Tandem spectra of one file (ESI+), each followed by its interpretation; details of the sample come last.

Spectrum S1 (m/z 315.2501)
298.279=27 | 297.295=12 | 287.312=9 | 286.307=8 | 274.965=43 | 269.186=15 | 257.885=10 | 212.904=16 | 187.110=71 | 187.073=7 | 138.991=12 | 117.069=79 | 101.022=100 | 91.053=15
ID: By mass alone: 101.022 C4H5O3+, 91.053 C7H7+. tR 25.9 min.

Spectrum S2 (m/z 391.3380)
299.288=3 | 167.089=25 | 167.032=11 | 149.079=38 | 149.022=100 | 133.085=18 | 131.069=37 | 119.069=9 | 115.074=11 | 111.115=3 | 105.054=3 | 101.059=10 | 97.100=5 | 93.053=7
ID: Likely formula C22H46O5 ([M+H]+, ion C22H47O5+). tR 26.9 min.
Peaks: m/z 93.053 C3H9O3+ | m/z 97.100 C7H13+ | m/z 101.059 C5H9O2+ | m/z 115.074 C6H11O2+ | m/z 119.069 C5H11O3+ | m/z 131.069 C6H11O3+ | m/z 149.079 C6H13O4+ | m/z 167.089 C6H15O5+
Structure candidates for C22H46O5 [M+H]+, most likely first: CC(C)CCCC(C)CCCC(C)CCCOCC(O)COCC(O)CO, p=0.28 | 3-(3-hexadecoxy-2-hydroxypropoxy)propane-1,2-diol, CCCCCCCCCCCCCCCCOCC(O)COCC(O)CO, p=0.13 | CCCCC(CC)COCC(O)COCC(O)COCC(CC)CCCC, p=0.07 | none of these, p=0.52

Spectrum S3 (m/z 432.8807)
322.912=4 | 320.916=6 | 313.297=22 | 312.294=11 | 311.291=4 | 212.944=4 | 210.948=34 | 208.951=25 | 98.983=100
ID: Likely inorganic or metal-containing ion. tR 26.4 min.

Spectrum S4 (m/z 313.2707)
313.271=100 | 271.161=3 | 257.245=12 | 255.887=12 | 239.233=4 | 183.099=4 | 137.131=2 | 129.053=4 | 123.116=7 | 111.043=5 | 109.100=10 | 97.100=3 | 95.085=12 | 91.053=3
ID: Likely formula C19H36O3 ([M+H]+, ion C19H37O3+). tR 25.6 min.
Peaks: m/z 91.053 C7H7+ | m/z 95.085 C7H11+ | m/z 97.100 C7H13+ | m/z 109.100 C8H13+ | m/z 111.043 C6H7O2+ | m/z 123.116 C9H15+ | m/z 129.053 C6H9O3+ | m/z 137.131 C10H17+ | m/z 257.245 C16H33O2+ (loss of C3H4O) | m/z 313.271 C19H37O3+ (precursor)

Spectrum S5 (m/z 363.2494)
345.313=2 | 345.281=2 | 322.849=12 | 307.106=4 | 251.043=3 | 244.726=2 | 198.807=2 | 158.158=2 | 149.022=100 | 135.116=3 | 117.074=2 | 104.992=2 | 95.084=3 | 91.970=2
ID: [M+H]+ of C22H34O4; a weak lead is Diheptyl phthalate, CCCCCCCOC(=O)c1ccccc1C(=O)OCCCCCCC or something close to it. Class: Benzene and substituted derivatives. This scan alone may not settle the call. tR 27.7 min.
Peaks: m/z 149.022 C8H5O3+
Structure candidates for C22H34O4 [M+H]+, most likely first: Diheptyl phthalate, CCCCCCCOC(=O)c1ccccc1C(=O)OCCCCCCC, p=0.18 | Diisoheptyl phthalate, CC(C)CCCCOC(=O)c1ccccc1C(=O)OCCCCC(C)C, p=0.06 | 2-tetradecoxycarbonylbenzoic acid, CCCCCCCCCCCCCCOC(=O)c1ccccc1C(=O)O, p=0.03 | diheptan-3-yl benzene-1,2-dicarboxylate, CCCCC(CC)OC(=O)c1ccccc1C(=O)OC(CC)CCCC, p=0.03 | 2-(12-methyltridecoxycarbonyl)benzoic acid, CC(C)CCCCCCCCCCCOC(=O)c1ccccc1C(=O)O, p=0.03 | none of these, p=0.67

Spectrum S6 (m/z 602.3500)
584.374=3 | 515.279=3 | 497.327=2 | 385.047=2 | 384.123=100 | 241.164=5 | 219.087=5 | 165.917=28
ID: Ion formula C34H49N3NaO5+; adduct and structure open. This scan alone may not settle the call. Some main peaks are unassigned, so the spectrum may be mixed. tR 26.1 min.

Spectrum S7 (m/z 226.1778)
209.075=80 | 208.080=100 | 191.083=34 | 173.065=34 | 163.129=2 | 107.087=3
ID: Ion formula C13H24NO2+; adduct and structure open. This scan alone may not settle the call. Some main peaks are unassigned, so the spectrum may be mixed. tR 26.9 min.

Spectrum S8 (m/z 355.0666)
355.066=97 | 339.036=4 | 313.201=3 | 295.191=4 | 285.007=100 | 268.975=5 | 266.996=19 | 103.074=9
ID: Likely siloxane background ion. tR 25.8 min.

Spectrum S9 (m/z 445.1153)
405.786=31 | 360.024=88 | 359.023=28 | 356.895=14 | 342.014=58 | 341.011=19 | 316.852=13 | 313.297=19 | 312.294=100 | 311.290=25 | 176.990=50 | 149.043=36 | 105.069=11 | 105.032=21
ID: Likely metal adduct ion. tR 27.6 min.

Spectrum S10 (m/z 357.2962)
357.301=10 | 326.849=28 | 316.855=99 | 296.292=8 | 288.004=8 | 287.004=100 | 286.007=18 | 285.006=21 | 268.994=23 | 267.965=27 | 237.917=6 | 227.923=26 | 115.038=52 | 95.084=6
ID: Ion formula probably C21H41O4+. The call may need more than this one scan. Some main peaks are unassigned, so the spectrum may be mixed. tR 27.3 min.

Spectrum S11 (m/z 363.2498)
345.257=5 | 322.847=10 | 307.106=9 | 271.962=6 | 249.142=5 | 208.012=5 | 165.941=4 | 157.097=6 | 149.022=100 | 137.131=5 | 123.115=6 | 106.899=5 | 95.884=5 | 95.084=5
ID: [M+H]+ of C22H34O4; a weak lead is Diheptyl phthalate, CCCCCCCOC(=O)c1ccccc1C(=O)OCCCCCCC or something close to it. Class: Benzene and substituted derivatives. tR 26.5 min.
Peaks: m/z 95.084 C7H11+ | m/z 123.115 C9H15+ | m/z 137.131 C10H17+ | m/z 149.022 C8H5O3+
Structure candidates for C22H34O4 [M+H]+, most likely first: Diheptyl phthalate, CCCCCCCOC(=O)c1ccccc1C(=O)OCCCCCCC, p=0.10 | Diisoheptyl phthalate, CC(C)CCCCOC(=O)c1ccccc1C(=O)OCCCCC(C)C, p=0.07 | 2-tetradecoxycarbonylbenzoic acid, CCCCCCCCCCCCCCOC(=O)c1ccccc1C(=O)O, p=0.04 | diheptan-3-yl benzene-1,2-dicarboxylate, CCCCC(CC)OC(=O)c1ccccc1C(=O)OC(CC)CCCC, p=0.03 | 2-(12-methyltridecoxycarbonyl)benzoic acid, CC(C)CCCCCCCCCCCOC(=O)c1ccccc1C(=O)O, p=0.03 | none of these, p=0.73

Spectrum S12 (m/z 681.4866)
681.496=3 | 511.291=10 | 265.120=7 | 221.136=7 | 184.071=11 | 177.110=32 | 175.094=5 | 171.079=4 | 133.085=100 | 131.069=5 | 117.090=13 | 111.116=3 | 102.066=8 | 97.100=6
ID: By mass alone: 133.085 C6H13O3+, 131.069 C6H11O3+, 117.090 C6H13O2+, 97.100 C7H13+. tR 27.3 min.

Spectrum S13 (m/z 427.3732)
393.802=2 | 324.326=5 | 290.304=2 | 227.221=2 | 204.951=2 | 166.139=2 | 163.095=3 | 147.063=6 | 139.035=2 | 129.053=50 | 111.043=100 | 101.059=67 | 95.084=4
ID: Likely formula C26H50O4 ([M+H]+, ion C26H51O4+). Class: Fatty Acyls. tR 28.1 min.
Peaks: m/z 95.084 C7H11+ | m/z 101.059 C5H9O2+ | m/z 111.043 C6H7O2+ | m/z 129.053 C6H9O3+ | m/z 147.063 C6H11O4+
Structure candidates for C26H50O4 [M+H]+, most likely first: bis(8-methylnonyl) hexanedioate, CC(C)CCCCCCCOC(=O)CCCCC(=O)OCCCCCCCC(C)C, p=0.21 | didecyl hexanedioate, CCCCCCCCCCOC(=O)CCCCC(=O)OCCCCCCCCCC, p=0.08 | bis(5-methyl-2-propan-2-ylhexyl) hexanedioate, CC(C)CCC(COC(=O)CCCCC(=O)OCC(CCC(C)C)C(C)C)C(C)C, p=0.03 | none of these, p=0.68

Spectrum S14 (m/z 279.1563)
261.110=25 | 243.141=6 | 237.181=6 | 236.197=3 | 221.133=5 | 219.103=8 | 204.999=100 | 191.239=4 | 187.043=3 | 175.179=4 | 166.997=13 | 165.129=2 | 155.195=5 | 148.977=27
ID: Ion formula C16H23O4+; adduct and structure open. This scan alone may not settle the call. Some main peaks are unassigned, so the spectrum may be mixed. tR 25.8 min.

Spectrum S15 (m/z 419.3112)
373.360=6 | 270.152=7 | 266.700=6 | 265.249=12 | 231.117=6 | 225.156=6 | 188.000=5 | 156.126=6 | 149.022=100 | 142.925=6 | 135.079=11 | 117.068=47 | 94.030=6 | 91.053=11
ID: Ion formula probably C26H43O4+. Class: Benzene and substituted derivatives. tR 25.9 min.
Peaks: m/z 91.053 C7H7+ | m/z 117.068 C9H9+ | m/z 135.079 C9H11O+ | m/z 149.022 C8H5O3+ | m/z 265.249 C18H33O+

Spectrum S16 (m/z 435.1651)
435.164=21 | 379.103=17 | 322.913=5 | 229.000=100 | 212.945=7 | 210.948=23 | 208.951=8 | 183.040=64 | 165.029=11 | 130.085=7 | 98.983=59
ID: Likely formula C19H32O7P2 ([M+H]+, ion C19H33O7P2+). tR 25.7 min.
Peaks: m/z 98.983 H4O4P+ | m/z 165.029 C5H10O4P+ | m/z 229.000 C5H11O6P2+ | m/z 379.103 C15H25O7P2+ (loss of C4H8) | m/z 435.164 C19H33O7P2+ (precursor)
Structure candidates for C19H32O7P2 [M+H]+, most likely first: CC(C)(C)c1ccc(OP2OCC(CO)(COP(O)O)CO2)c(C(C)(C)C)c1 (in silico), p=0.18 | none of these, p=0.82

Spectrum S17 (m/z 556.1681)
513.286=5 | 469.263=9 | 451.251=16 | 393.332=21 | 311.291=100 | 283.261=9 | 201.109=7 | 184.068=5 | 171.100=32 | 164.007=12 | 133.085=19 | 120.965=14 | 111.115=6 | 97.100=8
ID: By mass alone: 171.100 C9H15O3+, 133.085 C6H13O3+, 111.115 C8H15+, 97.100 C7H13+. tR 25.8 min.

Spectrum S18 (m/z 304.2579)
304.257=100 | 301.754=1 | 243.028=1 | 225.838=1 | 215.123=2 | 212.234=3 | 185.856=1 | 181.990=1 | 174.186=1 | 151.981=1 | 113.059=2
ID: Ion formula probably C18H35NNaO+. This ion alone may not settle the call. tR 25.9 min.

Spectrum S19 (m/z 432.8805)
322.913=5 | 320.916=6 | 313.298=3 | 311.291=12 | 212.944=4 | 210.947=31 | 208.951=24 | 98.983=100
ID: Likely inorganic or metal-containing ion. tR 27.5 min.

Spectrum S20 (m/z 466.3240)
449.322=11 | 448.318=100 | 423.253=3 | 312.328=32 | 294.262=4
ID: Ion formula C23H49NO6P+; adduct and structure open. This scan alone may not settle the call. tR 26.7 min.

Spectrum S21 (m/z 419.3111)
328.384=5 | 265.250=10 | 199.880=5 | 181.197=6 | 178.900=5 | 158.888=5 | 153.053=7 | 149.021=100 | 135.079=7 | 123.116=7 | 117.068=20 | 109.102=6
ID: Likely formula C26H42O4 ([M+H]+, ion C26H43O4+). Class: Benzene and substituted derivatives. tR 27.9 min.
Peaks: m/z 117.068 C9H9+ | m/z 123.116 C9H15+ | m/z 135.079 C9H11O+ | m/z 149.021 C8H5O3+ | m/z 153.053 C8H9O3+ | m/z 265.250 C18H33O+

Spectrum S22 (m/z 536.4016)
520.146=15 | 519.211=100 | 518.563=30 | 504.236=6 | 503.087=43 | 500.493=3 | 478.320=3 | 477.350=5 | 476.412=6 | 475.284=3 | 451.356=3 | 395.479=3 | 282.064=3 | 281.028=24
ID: Ion formula C28H59NO6P+; adduct and structure open. This scan alone may not settle the call. Some main peaks are unassigned, so the spectrum may be mixed. tR 27.5 min.

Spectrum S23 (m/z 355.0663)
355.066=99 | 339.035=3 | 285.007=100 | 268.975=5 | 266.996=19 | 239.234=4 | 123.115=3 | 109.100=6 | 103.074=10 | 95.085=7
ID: Likely siloxane background ion. tR 27.3 min.

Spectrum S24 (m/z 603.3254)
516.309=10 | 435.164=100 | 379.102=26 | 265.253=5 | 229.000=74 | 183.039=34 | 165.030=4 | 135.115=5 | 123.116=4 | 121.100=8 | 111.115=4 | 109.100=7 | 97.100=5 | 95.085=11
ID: By mass alone: 121.100 C9H13+, 109.100 C8H13+, 95.085 C7H11+. tR 25.7 min.

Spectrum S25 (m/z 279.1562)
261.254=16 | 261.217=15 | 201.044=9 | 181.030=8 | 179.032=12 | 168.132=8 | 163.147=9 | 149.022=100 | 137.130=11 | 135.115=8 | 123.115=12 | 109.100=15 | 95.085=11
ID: Likely formula C16H22O4 ([M+H]+, ion C16H23O4+). Class: Benzene and substituted derivatives. tR 28.1 min.
Peaks: m/z 95.085 C7H11+ | m/z 109.100 C8H13+ | m/z 123.115 C9H15+ | m/z 135.115 C10H15+ | m/z 137.130 C10H17+ | m/z 149.022 C8H5O3+ | m/z 163.147 C12H19+ | m/z 179.032 C9H7O4+
Structure candidates for C16H22O4 [M+H]+, most likely first: Dibutyl phthalate, CCCCOC(=O)c1ccccc1C(=O)OCCCC, p=0.30 | Diisobutyl phthalate, CC(C)COC(=O)c1ccccc1C(=O)OCC(C)C, p=0.07 | MEHP, CCCCC(CC)COC(=O)c1ccccc1C(=O)O, p=0.05 | none of these, p=0.58

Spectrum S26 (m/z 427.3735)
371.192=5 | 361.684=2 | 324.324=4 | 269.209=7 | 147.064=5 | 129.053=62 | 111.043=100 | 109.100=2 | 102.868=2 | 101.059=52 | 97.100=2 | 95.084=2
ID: Likely formula C26H50O4 ([M+H]+, ion C26H51O4+). Class: Fatty Acyls. tR 27.1 min.
Peaks: m/z 101.059 C5H9O2+ | m/z 111.043 C6H7O2+ | m/z 129.053 C6H9O3+ | m/z 147.064 C6H11O4+ | m/z 269.209 C16H29O3+
Structure candidates for C26H50O4 [M+H]+, most likely first: bis(8-methylnonyl) hexanedioate, CC(C)CCCCCCCOC(=O)CCCCC(=O)OCCCCCCCC(C)C, p=0.21 | didecyl hexanedioate, CCCCCCCCCCOC(=O)CCCCC(=O)OCCCCCCCCCC, p=0.08 | bis(5-methyl-2-propan-2-ylhexyl) hexanedioate, CC(C)CCC(COC(=O)CCCCC(=O)OCC(CCC(C)C)C(C)C)C(C)C, p=0.03 | none of these, p=0.68

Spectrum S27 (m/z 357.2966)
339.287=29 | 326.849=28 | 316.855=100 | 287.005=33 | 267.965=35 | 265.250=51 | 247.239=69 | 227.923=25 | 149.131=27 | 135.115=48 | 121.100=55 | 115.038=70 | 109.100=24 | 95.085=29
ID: Ion formula C21H41O4+; adduct and structure open. Class: Glycerolipids. tR 26.3 min.
Peaks: m/z 95.085 C7H11+ | m/z 109.100 C8H13+ | m/z 115.038 C5H7O3+ | m/z 121.100 C9H13+ | m/z 135.115 C10H15+ | m/z 149.131 C11H17+ | m/z 247.239 C18H31+ | m/z 265.250 C18H33O+ (loss of C3H8O3)

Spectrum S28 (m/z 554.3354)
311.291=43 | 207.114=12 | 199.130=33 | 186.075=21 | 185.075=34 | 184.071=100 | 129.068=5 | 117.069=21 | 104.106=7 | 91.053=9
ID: By mass alone: 117.069 C9H9+, 104.106 C5H14NO+, 91.053 C7H7+. tR 28.1 min.

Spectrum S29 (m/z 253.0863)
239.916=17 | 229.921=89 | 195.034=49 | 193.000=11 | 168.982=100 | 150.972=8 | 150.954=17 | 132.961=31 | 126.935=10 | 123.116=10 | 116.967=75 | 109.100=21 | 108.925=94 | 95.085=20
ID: By mass alone: 123.116 C9H15+, 109.100 C8H13+, 95.085 C7H11+. tR 27.7 min.

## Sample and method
Organism or sample type: Homo sapiens
Acquired on: LTQ Orbitrap Velos
Strain: Calu-3
Treatment: pandemic H1N1 influenza virus (Cal04)
Material: cultured lung cells, lipid extract
Method: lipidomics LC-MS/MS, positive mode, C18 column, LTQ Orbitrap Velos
Time: 24 h
Extract: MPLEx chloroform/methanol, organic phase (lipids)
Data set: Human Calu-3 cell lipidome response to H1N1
Keywords: omics, lipidomics, H7N9
Accession: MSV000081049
